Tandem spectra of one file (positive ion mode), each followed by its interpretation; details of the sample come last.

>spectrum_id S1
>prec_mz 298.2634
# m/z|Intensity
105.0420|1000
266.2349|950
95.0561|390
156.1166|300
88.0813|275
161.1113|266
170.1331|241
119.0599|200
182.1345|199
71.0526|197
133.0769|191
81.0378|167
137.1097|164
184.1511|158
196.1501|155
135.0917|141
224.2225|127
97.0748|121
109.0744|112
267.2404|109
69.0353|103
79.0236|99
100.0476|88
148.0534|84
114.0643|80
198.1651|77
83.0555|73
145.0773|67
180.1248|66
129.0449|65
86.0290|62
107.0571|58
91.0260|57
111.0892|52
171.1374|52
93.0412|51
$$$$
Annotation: Not annotated. It comes off at 2.6 min.

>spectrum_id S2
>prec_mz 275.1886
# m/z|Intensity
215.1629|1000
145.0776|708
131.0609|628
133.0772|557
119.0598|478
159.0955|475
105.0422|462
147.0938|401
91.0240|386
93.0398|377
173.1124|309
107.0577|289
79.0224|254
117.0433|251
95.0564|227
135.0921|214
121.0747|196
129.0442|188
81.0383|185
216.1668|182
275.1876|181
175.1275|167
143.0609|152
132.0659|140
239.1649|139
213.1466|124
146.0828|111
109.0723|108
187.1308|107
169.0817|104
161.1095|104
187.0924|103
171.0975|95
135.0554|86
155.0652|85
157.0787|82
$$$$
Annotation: Low-mass fragments fit 143.0609 C9H7N2+, 135.0921 C8H11N2+, 131.0609 C8H7N2+. It comes off at 3.3 min.

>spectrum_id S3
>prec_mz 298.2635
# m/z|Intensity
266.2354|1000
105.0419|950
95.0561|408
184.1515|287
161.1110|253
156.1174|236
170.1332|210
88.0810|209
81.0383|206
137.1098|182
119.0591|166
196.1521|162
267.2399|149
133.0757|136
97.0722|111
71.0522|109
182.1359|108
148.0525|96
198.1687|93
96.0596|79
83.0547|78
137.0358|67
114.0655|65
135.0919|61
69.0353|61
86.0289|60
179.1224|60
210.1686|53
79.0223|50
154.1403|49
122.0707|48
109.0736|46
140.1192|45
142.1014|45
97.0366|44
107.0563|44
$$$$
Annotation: No annotation. It comes off at 2.6 min.

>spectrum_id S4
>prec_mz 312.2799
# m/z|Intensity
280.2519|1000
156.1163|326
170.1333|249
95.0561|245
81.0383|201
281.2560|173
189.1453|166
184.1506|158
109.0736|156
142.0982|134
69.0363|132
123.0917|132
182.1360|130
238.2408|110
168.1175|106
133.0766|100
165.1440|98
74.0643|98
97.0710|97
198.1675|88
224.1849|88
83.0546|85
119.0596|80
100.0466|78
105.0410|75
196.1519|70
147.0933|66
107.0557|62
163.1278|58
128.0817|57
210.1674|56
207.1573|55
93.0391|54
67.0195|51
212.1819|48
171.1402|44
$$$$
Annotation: Not annotated. It comes off at 3.3 min.

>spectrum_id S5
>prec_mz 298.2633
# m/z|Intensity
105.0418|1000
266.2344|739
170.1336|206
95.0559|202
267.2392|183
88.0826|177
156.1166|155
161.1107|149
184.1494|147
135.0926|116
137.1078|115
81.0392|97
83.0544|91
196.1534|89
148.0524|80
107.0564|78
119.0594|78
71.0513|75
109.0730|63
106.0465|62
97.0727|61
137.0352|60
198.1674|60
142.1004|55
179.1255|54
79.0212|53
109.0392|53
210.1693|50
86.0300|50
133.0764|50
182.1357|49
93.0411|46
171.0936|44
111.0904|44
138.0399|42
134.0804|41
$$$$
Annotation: No annotation. It comes off at 2.6 min.

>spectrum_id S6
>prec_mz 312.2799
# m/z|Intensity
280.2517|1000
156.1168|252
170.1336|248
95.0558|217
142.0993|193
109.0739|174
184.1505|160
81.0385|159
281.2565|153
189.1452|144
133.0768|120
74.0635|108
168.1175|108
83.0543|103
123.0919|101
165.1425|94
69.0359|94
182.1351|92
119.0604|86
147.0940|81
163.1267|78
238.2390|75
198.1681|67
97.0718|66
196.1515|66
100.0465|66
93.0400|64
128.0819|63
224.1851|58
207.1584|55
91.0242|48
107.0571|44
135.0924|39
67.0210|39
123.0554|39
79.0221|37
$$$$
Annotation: Not annotated. It comes off at 3.3 min.

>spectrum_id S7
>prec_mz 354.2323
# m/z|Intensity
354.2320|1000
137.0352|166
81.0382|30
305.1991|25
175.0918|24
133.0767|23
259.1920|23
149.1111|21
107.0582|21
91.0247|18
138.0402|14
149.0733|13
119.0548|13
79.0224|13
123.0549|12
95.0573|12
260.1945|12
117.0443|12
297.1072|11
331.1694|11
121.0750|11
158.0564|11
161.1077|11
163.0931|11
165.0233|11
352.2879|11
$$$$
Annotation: Low-mass fragments fit 161.1077 C10H13N2+, 123.0549 C6H7N2O+, 117.0443 C7H5N2+. It comes off at 2.6 min.

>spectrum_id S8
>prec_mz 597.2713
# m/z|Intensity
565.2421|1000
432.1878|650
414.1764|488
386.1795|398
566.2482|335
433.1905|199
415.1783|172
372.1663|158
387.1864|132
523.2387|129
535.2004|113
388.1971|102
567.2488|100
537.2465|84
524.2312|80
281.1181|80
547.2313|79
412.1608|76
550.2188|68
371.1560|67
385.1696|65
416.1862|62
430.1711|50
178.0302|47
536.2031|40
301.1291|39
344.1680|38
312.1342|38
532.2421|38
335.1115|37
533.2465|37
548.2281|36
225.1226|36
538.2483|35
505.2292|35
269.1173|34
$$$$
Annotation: Ranked ion formulas (unconfirmed): C27H42N4O9P+ 0.10. It comes off at 3.0 min.

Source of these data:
Species: Lyngbya sp.
Instrument: impact HD
Study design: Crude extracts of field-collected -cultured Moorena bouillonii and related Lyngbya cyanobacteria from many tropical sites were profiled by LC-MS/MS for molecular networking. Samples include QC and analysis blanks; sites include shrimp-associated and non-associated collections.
Sample: material: cyanobacterial biomass; latitude and longitude as deposited: 5.89 N, 162.10 W; extract: dichloromethane-methanol (2:1); setting: Palmyra Atoll
Project: Moorena bouillonii extracts
